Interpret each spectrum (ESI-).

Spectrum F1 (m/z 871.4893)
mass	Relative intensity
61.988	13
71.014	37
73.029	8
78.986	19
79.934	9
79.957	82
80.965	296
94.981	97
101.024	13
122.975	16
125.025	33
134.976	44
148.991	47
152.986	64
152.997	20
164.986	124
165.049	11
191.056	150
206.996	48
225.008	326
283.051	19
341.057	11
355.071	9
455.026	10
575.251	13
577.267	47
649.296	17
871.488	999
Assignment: Tentative composition C45H75O14S-. Collision energy 27.5.
Fragment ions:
- m/z 871.488 precursor
- m/z 225.008 C6H9O7S-
- m/z 206.996 C6H7O6S-
- m/z 191.056 C7H11O6-
- m/z 164.986 C4H5O5S-
- m/z 152.986 C3H5O5S-
- m/z 148.991 C4H5O4S-
- m/z 134.976 C3H3O4S-
- m/z 125.025 C6H5O3-
- m/z 122.975 C2H3O4S-
- m/z 94.981 CH3O3S-
- m/z 80.965 HO3S-
- m/z 78.986 CH3O2S-
- m/z 71.014 C3H3O2-

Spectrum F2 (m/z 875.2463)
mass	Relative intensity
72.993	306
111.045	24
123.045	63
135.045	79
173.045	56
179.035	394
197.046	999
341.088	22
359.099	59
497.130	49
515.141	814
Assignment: Low-mass fragments fit 123.045 C7H7O2-, 72.993 C2HO3-. Collision energy 27.5.

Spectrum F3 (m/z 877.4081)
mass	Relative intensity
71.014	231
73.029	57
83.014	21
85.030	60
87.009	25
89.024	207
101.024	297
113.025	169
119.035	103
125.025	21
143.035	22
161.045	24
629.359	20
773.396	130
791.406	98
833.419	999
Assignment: Likely Nicotianoside XI, C=CC(C)(CCC=C(C)CCC=C(C)CCC=C(C)COC1OC(COC(=O)CC(=O)O)C(O)C(O)C1OC1OC(CO)C(O)C(O)C1O)OC1OC(CO)C(O)C(O)C1O or a close isomer (C41H66O20, [M-H]-). Collision energy 27.5.
Fragment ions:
- m/z 833.419 C40H65O18- (loss of CO2)
- m/z 791.406 C38H63O17- (loss of C3H2O3)
- m/z 773.396 C38H61O16-
- m/z 119.035 C4H7O4-
- m/z 113.025 C5H5O3-
- m/z 101.024 C4H5O3-
- m/z 89.024 C3H5O3-
- m/z 85.030 C4H5O2-
- m/z 73.029 C3H5O2-
- m/z 71.014 C3H3O2-

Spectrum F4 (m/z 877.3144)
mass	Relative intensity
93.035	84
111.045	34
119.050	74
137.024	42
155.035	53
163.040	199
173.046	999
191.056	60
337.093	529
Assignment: Low-mass fragments fit 155.035 C7H7O4-, 93.035 C6H5O-. Collision energy 27.5.

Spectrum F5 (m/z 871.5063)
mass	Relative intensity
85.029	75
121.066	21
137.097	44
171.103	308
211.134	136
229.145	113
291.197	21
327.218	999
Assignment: Low-mass fragments fit 171.103 C9H15O3-, 85.029 C4H5O2-. Collision energy 27.5.

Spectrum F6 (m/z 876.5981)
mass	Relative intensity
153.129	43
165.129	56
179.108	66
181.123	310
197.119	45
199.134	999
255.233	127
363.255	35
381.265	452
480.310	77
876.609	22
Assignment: Tentatively the lipid PS 38:1 (C44H84NO10P, [M+CH3COO]-). Collision energy 27.5.
Fragment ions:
- m/z 480.310 C23H47NO7P-
- m/z 381.265 C22H37O5-
- m/z 255.233 C16H31O2-
- m/z 199.134 C11H19O3-
- m/z 197.119 C11H17O3-
- m/z 181.123 C11H17O2-
- m/z 179.108 C11H15O2-
- m/z 165.129 C11H17O-
- m/z 153.129 C10H17O-

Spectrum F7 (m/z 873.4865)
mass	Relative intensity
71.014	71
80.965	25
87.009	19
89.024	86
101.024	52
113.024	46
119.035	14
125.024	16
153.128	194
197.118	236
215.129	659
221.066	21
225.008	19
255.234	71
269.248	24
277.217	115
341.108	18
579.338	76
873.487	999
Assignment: Low-mass fragments fit 153.128 C10H17O-, 113.024 C5H5O3-, 101.024 C4H5O3-, 89.024 C3H5O3-, 71.014 C3H3O2-. Collision energy 27.5.

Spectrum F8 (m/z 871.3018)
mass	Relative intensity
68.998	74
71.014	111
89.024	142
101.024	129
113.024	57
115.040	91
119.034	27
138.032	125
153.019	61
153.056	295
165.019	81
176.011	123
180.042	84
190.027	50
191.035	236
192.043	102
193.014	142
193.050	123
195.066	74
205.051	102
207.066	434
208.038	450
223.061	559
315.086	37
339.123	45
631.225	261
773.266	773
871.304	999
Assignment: Tentative composition C43H51O19-. Collision energy 27.5.
Fragment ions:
- m/z 871.304 precursor
- m/z 773.266 C38H45O17- (loss of C5H6O2)
- m/z 631.225 C28H39O16-
- m/z 339.123 C20H19O5-
- m/z 223.061 C11H11O5-
- m/z 208.038 C10H8O5-•
- m/z 207.066 C11H11O4-
- m/z 205.051 C11H9O4-
- m/z 195.066 C10H11O4-
- m/z 193.050 C10H9O4-
- m/z 193.014 C9H5O5-
- m/z 192.043 C10H8O4-•
- m/z 191.035 C10H7O4-
- m/z 180.042 C9H8O4-•
- m/z 165.019 C8H5O4-
- m/z 153.056 C8H9O3-
- m/z 153.019 C7H5O4-
- m/z 138.032 C7H6O3-•
- m/z 115.040 C5H7O3-
- m/z 113.024 C5H5O3-
- m/z 101.024 C4H5O3-
- m/z 89.024 C3H5O3-
- m/z 71.014 C3H3O2-
- m/z 68.998 C3HO2-

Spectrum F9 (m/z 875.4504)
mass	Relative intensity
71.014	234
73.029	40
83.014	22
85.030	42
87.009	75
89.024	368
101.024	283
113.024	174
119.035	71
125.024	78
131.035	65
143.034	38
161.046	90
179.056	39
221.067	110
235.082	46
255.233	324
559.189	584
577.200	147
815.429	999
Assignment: Neutral losses: C2H4O2 to 815.429. Low-mass fragments fit 125.024 C6H5O3-, 113.024 C5H5O3-, 101.024 C4H5O3-, 89.024 C3H5O3-, 87.009 C3H3O3-, 71.014 C3H3O2-. Often a marker: 113.024 (hexuronic acid or hexose fragment), 89.024 (lactate); isomers are possible. Collision energy 27.5.

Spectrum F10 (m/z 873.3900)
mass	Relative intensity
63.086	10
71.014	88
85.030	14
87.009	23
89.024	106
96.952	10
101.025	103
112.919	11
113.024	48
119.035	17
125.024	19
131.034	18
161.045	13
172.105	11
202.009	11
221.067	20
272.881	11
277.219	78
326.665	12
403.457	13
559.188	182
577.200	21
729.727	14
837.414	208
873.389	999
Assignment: Neutral losses: HCl to 837.414. Low-mass fragments fit 125.024 C6H5O3-, 113.024 C5H5O3-, 101.025 C4H5O3-, 89.024 C3H5O3-, 87.009 C3H3O3-, 85.030 C4H5O2-, 71.014 C3H3O2-. Often a marker: 113.024 (hexuronic acid or hexose fragment), 89.024 (lactate); isomers are possible. Collision energy 27.5.

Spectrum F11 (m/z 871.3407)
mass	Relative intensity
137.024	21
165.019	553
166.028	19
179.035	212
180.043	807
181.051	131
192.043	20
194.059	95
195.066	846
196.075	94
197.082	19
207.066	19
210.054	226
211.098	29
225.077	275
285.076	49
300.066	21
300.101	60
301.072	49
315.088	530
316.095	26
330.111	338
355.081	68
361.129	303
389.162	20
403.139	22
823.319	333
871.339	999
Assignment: Likely formula C44H56O18 ([M-H]-, ion C44H55O18-). Collision energy 27.5.
Fragment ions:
- m/z 871.339 precursor
- m/z 823.319 C43H51O16- (loss of CH4O2)
- m/z 361.129 C19H21O7-
- m/z 355.081 C19H15O7-
- m/z 330.111 C18H18O6-•
- m/z 315.088 C17H15O6-
- m/z 301.072 C16H13O6-
- m/z 285.076 C16H13O5-
- m/z 225.077 C11H13O5-
- m/z 210.054 C10H10O5-•
- m/z 196.075 C10H12O4-•
- m/z 195.066 C10H11O4-
- m/z 194.059 C10H10O4-•
- m/z 181.051 C9H9O4-
- m/z 180.043 C9H8O4-•
- m/z 179.035 C9H7O4-
- m/z 165.019 C8H5O4-

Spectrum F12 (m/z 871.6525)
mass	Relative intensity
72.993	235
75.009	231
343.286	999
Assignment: Low-mass fragments fit 75.009 C2H3O3-, 72.993 C2HO3-. Collision energy 27.5.

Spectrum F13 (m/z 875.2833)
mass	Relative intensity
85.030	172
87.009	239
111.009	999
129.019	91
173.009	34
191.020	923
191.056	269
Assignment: Low-mass fragments fit 111.009 C5H3O3-, 87.009 C3H3O3-, 85.030 C4H5O2-. Collision energy 27.5.

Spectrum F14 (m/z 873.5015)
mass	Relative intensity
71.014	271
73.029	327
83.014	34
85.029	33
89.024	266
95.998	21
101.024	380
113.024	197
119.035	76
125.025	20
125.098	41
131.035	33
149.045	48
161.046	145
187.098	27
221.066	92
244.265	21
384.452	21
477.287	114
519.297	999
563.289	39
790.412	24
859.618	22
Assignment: Tentative composition C48H73O14-. Collision energy 27.5.
Fragment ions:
- m/z 519.297 C29H43O8-
- m/z 477.287 C27H41O7-
- m/z 221.066 C8H13O7-
- m/z 161.046 C6H9O5-
- m/z 149.045 C5H9O5-
- m/z 125.098 C8H13O-
- m/z 119.035 C4H7O4-
- m/z 113.024 C5H5O3-
- m/z 101.024 C4H5O3-
- m/z 89.024 C3H5O3-
- m/z 73.029 C3H5O2-
- m/z 71.014 C3H3O2-

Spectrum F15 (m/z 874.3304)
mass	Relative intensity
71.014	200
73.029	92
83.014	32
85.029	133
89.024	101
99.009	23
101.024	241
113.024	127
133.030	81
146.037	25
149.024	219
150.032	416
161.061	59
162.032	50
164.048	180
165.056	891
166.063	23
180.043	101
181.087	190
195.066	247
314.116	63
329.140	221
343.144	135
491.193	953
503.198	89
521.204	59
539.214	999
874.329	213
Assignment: Low-mass fragments fit 113.024 C5H5O3-, 101.024 C4H5O3-, 89.024 C3H5O3-, 85.029 C4H5O2-, 73.029 C3H5O2-, 71.014 C3H3O2-. Collision energy 27.5.

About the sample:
Species named by the depositors: Coptis chinensis
MS platform: Q Exactive
Title: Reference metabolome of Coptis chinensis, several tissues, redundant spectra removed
